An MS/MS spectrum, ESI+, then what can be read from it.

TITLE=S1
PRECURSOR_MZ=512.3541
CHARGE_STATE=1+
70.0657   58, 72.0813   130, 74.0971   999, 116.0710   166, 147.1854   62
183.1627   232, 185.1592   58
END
Fragments with one fitting formula: 116.0710 C5H10NO2+, 72.0813 C4H10N+, 70.0657 C4H8N+. tR 2.0 min.

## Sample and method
Sample origin: Bacillus subtilis
Treatment: asulam
Project: ChemProp2-Xenobiotic Metabolism
